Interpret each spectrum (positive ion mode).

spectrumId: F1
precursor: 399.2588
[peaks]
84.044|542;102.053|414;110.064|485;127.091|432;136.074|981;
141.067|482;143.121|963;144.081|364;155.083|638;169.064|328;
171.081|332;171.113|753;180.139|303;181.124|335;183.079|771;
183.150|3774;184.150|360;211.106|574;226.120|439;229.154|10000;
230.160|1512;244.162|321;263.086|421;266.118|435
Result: Likely formula C19H34N4O5 ([M+H]+, ion C19H35N4O5+). (p = 0.83). RT = 2.9 min.
Peak formulas, by exact mass: 84.044: C4H6NO+; 141.067: C6H9N2O2+; 155.083: C7H11N2O2+; 171.113: C8H15N2O2+; 183.079: C13H11O+; 183.150: C10H19N2O+; 211.106: C10H15N2O3+; 226.120: C10H16N3O3+; 229.154: C11H21N2O3+
Chance of each structure for C19H34N4O5 [M+H]+: 0.19 CCC(C)C(NC(=O)C1CCCN1C(=O)C(NC(=O)C(C)N)C(C)C)C(=O)O; 0.81 other

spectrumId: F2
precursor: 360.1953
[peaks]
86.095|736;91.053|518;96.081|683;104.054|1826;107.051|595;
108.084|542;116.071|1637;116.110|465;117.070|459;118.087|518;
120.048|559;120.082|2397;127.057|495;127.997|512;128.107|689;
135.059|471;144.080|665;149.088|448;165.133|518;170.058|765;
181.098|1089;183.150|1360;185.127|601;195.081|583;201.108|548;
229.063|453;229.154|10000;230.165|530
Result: Best ion formula, uncertain: C16H30N3O4S+. (p = 0.65). RT = 2.9 min.
Peak formulas, by exact mass: 86.095: C5H12N+; 91.053: C7H7+; 96.081: C6H10N+; 104.054: C4H10NS+; 107.051: C4H11OS+; 116.071: C5H10NO2+; 117.070: C9H9+; 118.087: C5H12NO2+; 120.048: C4H10NOS+; 120.082: C8H10N+; 127.057: C7H11S+; 127.997: C4H2NO4+; 128.107: C7H14NO+; 135.059: C4H11N2OS+; 144.080: C10H10N+; 181.098: C9H13N2O2+; 183.150: C10H19N2O+; 185.127: C9H17N2O2+; 229.063: C9H13N2O3S+; 229.154: C11H21N2O3+; 230.165: C14H20N3+
Chance of each structure for C16H29N3O4S [M+H]+: 0.33 Met-Pro-Ile, CCC(C)C(NC(=O)C1CCCN1C(=O)C(N)CCSC)C(=O)O; 0.12 CSCCC(N)C(=O)N1CCC(C(=O)NC(C(=O)O)C(C)C)CC1; 0.07 Met-Pro-Leu, CSCCC(N)C(=O)N1CCCC1C(=O)NC(CC(C)C)C(=O)O; 0.03 Met-Ile-Pro, CCC(C)C(NC(=O)C(N)CCSC)C(=O)N1CCCC1C(=O)O; 0.45 other

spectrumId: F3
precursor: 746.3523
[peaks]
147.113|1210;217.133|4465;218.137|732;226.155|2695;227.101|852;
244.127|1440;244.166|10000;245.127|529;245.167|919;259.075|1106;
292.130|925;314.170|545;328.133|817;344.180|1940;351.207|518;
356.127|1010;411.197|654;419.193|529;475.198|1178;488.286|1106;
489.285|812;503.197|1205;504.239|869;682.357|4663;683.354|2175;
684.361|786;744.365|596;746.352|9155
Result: Likely formula C35H51N7O9S ([M+H]+, ion C35H52N7O9S+). Class: Polypeptides. (p = 0.86). RT = 2.9 min.
Peak formulas, by exact mass: 147.113: C6H15N2O2+; 217.133: C13H17N2O+; 226.155: C11H20N3O2+; 244.166: C11H22N3O3+; 746.352: C35H52N7O9S+ precursor
Chance of each structure for C35H51N7O9S [M+H]+: 0.18 CS(=O)CCC(NC(=O)C1CCC(=O)N1)C(=O)N1CCCC1C(=O)NC(Cc1ccccc1)C(=O)N1CCCC1C(=O)NC(CCCCN)C(=O)O (in silico); 0.82 other

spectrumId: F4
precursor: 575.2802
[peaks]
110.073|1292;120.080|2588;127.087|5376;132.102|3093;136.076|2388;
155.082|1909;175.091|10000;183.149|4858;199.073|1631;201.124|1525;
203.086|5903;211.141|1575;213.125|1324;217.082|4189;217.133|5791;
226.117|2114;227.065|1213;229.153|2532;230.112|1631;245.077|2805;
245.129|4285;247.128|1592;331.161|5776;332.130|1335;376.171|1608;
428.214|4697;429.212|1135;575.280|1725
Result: Likely formula C27H38N6O8 ([M+H]+, ion C27H39N6O8+). (p = 0.86). RT = 2.9 min.
Peak formulas, by exact mass: 120.080: C8H10N+; 127.087: C6H11N2O+; 132.102: C6H14NO2+; 136.076: C8H10NO+; 155.082: C7H11N2O2+; 183.149: C10H19N2O+; 201.124: C9H17N2O3+; 203.086: C16H11+; 211.141: C6H19N4O4+; 217.133: C13H17N2O+; 229.153: C11H21N2O3+; 245.129: C14H17N2O2+; 332.130: C14H22NO8+; 376.171: C15H26N3O8+; 575.280: C27H39N6O8+ precursor
Chance of each structure for C27H38N6O8 [M+H]+: 0.14 CC(NC(=O)CNC(=O)C1CCCN1C(=O)C1CCCN1C(=O)C(N)Cc1ccccc1)C(=O)NC(CO)C(=O)O (in silico); 0.07 NC(=O)CCC(NC(=O)C1CCCN1C(=O)C1CCCN1C(=O)C(N)Cc1ccccc1)C(=O)NC(CO)C(=O)O; 0.79 other

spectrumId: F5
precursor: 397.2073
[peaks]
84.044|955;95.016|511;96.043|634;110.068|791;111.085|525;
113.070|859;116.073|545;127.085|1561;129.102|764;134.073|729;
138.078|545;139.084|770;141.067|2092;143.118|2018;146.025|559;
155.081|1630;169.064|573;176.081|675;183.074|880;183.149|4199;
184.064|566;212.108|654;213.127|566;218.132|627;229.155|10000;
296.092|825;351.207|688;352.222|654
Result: Likely formula C18H28N4O6 ([M+H]+, ion C18H29N4O6+). Class: Polypeptides. A better scan would help confirm this. (p = 0.90). RT = 2.9 min.
Peak formulas, by exact mass: 84.044: C4H6NO+; 96.043: C5H6NO+; 113.070: C5H9N2O+; 127.085: C6H11N2O+; 129.102: C6H13N2O+; 141.067: C6H9N2O2+; 143.118: C7H15N2O+; 155.081: C7H11N2O2+; 169.064: C12H9O+; 176.081: C9H10N3O+; 183.149: C10H19N2O+; 212.108: C14H14NO+; 213.127: C15H17O+; 229.155: C11H21N2O3+
Chance of each structure for C18H28N4O6 [M+H]+: 0.11 CCC(C)C(NC(=O)C1CCCN1C(=O)CNC(=O)C1CCC(=O)N1)C(=O)O (in silico); 0.06 CC(C)CC(NC(=O)C1CCCN1C(=O)CNC(=O)C1CCC(=O)N1)C(=O)O (in silico); 0.83 other

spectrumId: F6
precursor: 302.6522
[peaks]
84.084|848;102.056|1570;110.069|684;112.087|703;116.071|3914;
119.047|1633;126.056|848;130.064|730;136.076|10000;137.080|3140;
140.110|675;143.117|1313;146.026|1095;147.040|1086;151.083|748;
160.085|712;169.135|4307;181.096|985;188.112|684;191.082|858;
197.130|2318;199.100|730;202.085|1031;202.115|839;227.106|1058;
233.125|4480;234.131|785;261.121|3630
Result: Small ions: 102.056 C4H8NO2+. No formula scored well. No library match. RT = 2.9 min

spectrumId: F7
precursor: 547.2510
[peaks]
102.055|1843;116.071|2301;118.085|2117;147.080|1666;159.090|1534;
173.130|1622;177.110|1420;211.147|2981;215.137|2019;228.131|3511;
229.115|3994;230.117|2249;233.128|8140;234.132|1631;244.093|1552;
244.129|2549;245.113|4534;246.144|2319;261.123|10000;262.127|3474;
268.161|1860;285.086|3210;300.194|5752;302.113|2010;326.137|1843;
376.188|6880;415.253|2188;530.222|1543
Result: Mass differences fit NH3 to 530.222. Small ions: 118.085 C5H12NO2+, 116.071 C5H10NO2+, 102.055 C4H8NO2+. No formula scored well. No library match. RT = 2.9 min

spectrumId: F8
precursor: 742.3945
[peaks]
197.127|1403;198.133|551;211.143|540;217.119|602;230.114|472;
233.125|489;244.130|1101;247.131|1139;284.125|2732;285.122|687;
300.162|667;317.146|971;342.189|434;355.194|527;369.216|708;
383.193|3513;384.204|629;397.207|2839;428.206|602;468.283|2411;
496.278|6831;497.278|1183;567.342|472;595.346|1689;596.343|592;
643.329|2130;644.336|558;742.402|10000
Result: [M+H]+ of C33H55N7O12; a weak lead is CCC(C)C(NC(=O)C(CCC(=O)O)NC(=O)CNC(=O)C1CCCN1C(=O)C(N)C(C)C)C(=O)NC(C(=O)NC(CCC(=O)O)C(=O)O)C(C)C or something close to it. (p = 0.58). RT = 3.0 min.
Peak formulas, by exact mass: 197.127: C10H17N2O2+; 211.143: C11H19N2O2+; 233.125: C8H17N4O4+; 643.329: C28H47N6O11+ loss of C5H9NO; 742.402: C33H56N7O12+ precursor
Chance of each structure for C33H55N7O12 [M+H]+: 0.58 CCC(C)C(NC(=O)C(CCC(=O)O)NC(=O)CNC(=O)C1CCCN1C(=O)C(N)C(C)C)C(=O)NC(C(=O)NC(CCC(=O)O)C(=O)O)C(C)C; 0.03 CC(C)CC(NC(=O)C(CCC(=O)O)NC(=O)CNC(=O)C1CCCN1C(=O)C(N)C(C)C)C(=O)NC(C(=O)NC(CCC(=O)O)C(=O)O)C(C)C (in silico); 0.39 other

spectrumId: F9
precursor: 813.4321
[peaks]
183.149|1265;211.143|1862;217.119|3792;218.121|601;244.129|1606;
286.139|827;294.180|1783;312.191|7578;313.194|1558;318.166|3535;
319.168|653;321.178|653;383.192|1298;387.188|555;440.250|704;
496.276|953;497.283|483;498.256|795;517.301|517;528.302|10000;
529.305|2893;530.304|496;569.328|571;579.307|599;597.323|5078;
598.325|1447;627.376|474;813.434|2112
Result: Likely formula C36H60N8O13 ([M+H]+, ion C36H61N8O13+). (p = 0.81). RT = 3.0 min.
Peak formulas, by exact mass: 183.149: C10H19N2O+; 813.434: C36H61N8O13+ precursor

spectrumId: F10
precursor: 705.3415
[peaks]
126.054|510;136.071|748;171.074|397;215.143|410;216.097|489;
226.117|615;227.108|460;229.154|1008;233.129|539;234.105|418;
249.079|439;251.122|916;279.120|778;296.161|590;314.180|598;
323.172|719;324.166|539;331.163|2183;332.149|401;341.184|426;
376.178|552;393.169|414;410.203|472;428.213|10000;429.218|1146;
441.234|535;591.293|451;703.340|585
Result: No formula scored well. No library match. RT = 3.0 min

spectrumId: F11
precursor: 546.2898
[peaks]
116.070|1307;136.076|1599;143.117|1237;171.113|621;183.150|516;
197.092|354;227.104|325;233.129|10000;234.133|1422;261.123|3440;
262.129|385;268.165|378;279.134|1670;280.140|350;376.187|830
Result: [M+H]+ of C27H39N5O7; a weak lead is CC(N)C(=O)NC(C(=O)N1CCCC1C(=O)NC(Cc1ccc(O)cc1)C(=O)N1CCCC1C(=O)O)C(C)C or something close to it. Class: Polypeptides. (p = 0.63). RT = 3.0 min.
Peak formulas, by exact mass: 116.070: C5H10NO2+; 136.076: C8H10NO+; 143.117: C7H15N2O+; 171.113: C8H15N2O2+; 183.150: C10H19N2O+; 233.129: C13H17N2O2+; 261.123: C14H17N2O3+; 279.134: C14H19N2O4+
Chance of each structure for C27H39N5O7 [M+H]+: 0.63 CC(N)C(=O)NC(C(=O)N1CCCC1C(=O)NC(Cc1ccc(O)cc1)C(=O)N1CCCC1C(=O)O)C(C)C; 0.37 other

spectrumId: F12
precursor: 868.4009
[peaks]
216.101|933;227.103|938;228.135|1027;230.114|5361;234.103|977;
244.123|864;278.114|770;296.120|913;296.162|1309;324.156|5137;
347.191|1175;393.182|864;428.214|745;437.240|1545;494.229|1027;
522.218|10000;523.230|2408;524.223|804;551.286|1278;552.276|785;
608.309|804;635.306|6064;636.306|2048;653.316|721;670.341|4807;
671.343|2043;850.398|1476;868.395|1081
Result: Best ion formula, uncertain: C37H58N9O15+. A better scan would help confirm this. (p = 0.77). RT = 3.0 min.
Peak formulas, by exact mass: 244.123: C5H18N5O6+; 850.398: C37H56N9O14+ loss of H2O; 868.395: C37H58N9O15+ precursor

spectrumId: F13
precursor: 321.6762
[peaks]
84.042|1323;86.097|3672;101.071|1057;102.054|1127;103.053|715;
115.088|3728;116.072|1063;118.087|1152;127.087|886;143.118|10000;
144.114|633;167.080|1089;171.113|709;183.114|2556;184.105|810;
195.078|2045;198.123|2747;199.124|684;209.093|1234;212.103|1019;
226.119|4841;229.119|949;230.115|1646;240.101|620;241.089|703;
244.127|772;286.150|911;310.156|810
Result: Small ions: 118.087 C5H12NO2+, 116.072 C5H10NO2+, 115.088 C5H11N2O+, 102.054 C4H8NO2+, 101.071 C4H9N2O+, 86.097 C5H12N+. No formula scored well. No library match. RT = 3.0 min

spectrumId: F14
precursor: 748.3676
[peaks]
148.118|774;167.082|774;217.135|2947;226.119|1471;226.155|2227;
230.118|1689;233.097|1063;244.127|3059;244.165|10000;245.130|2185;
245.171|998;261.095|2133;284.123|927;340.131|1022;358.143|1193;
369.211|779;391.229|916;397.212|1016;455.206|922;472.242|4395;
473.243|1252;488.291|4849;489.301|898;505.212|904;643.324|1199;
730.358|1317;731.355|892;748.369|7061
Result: [M+H]+ of C35H53N7O9S; probably CSCCC(NC(=O)C(N)CCC(=O)O)C(=O)N1CCCC1C(=O)NC(Cc1ccccc1)C(=O)N1CCCC1C(=O)NC(CCCCN)C(=O)O or a near isomer. Class: Polypeptides. (p = 0.73). RT = 3.0 min.
Peak formulas, by exact mass: 167.082: C8H11N2O2+; 226.119: C10H16N3O3+; 226.155: C11H20N3O2+; 244.165: C11H22N3O3+; 730.358: C35H52N7O8S+ loss of H2O; 748.369: C35H54N7O9S+ precursor
Chance of each structure for C35H53N7O9S [M+H]+: 0.73 CSCCC(NC(=O)C(N)CCC(=O)O)C(=O)N1CCCC1C(=O)NC(Cc1ccccc1)C(=O)N1CCCC1C(=O)NC(CCCCN)C(=O)O; 0.27 other

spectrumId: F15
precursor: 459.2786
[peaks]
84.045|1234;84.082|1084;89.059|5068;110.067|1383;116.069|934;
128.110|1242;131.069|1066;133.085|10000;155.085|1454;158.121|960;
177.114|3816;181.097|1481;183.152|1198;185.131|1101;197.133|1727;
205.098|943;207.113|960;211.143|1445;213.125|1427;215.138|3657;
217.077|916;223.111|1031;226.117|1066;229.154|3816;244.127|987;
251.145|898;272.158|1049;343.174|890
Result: Small ions: 116.069 C5H10NO2+, 89.059 C4H9O2+, 84.082 C5H10N+. No formula scored well. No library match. RT = 3.1 min

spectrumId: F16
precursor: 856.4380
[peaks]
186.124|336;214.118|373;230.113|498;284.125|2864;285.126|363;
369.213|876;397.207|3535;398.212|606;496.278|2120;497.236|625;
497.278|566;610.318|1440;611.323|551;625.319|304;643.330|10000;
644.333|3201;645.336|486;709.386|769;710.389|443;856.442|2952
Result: Likely formula C37H61N9O14 ([M+H]+, ion C37H62N9O14+). Class: Carboxylic acids and derivatives. (p = 0.85). RT = 3.1 min.
Chance of each structure for C37H61N9O14 [M+H]+: 0.07 CCC(C)C(NC(=O)C(CCC(=O)O)NC(=O)CNC(=O)C1CCCN1C(=O)C(NC(=O)C(N)CC(N)=O)C(C)C)C(=O)NC(C(=O)NC(CCC(=O)O)C(=O)O)C(C)C (in silico); 0.04 CC(C)CC(NC(=O)C(CCC(=O)O)NC(=O)CNC(=O)C1CCCN1C(=O)C(NC(=O)C(N)CC(N)=O)C(C)C)C(=O)NC(C(=O)NC(CCC(=O)O)C(=O)O)C(C)C (in silico); 0.89 other

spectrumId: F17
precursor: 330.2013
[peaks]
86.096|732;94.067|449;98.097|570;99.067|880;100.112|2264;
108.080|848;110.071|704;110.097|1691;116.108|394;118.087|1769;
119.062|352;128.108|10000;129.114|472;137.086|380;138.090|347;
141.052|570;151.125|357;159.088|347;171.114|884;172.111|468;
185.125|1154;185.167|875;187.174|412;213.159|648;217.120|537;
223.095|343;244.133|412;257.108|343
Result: Small ions: 118.087 C5H12NO2+, 110.097 C7H12N+, 100.112 C6H14N+, 98.097 C6H12N+, 86.096 C5H12N+. Tentative formulas, best first: C15H28N3O5+ (88% of fragment height). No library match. RT = 3.1 min

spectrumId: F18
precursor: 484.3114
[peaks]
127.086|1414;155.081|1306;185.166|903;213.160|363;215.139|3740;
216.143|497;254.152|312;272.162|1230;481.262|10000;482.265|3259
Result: Likely formula C23H41N5O6 ([M+H]+, ion C23H42N5O6+). Some main peaks are unassigned, so the spectrum may be mixed. RT = 3.1 min

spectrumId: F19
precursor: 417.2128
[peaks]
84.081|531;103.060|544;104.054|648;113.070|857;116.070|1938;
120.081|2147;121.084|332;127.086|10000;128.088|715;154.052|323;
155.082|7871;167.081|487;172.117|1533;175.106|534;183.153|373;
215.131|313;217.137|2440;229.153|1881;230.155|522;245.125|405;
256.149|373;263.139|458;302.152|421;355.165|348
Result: Likely formula C21H28N4O5 ([M+H]+, ion C21H29N4O5+). Class: Polypeptides. A better scan would help confirm this. (p = 0.93). RT = 3.1 min.
Peak formulas, by exact mass: 84.081: C5H10N+; 113.070: C5H9N2O+; 116.070: C5H10NO2+; 120.081: C8H10N+; 127.086: C6H11N2O+; 155.082: C7H11N2O2+; 167.081: C8H11N2O2+; 175.106: C7H15N2O3+; 229.153: C11H21N2O3+; 245.125: C9H17N4O4+; 263.139: C14H19N2O3+
Chance of each structure for C21H28N4O5 [M+H]+: 0.16 NCC(=O)N1CCCC1C(=O)NC(Cc1ccccc1)C(=O)N1CCCC1C(=O)O (in silico); 0.84 other

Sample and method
Instrument: maXis
Setting: bioreactor
Time: 12 h
Data set: Bile Acid Bioreactor Samples
Repository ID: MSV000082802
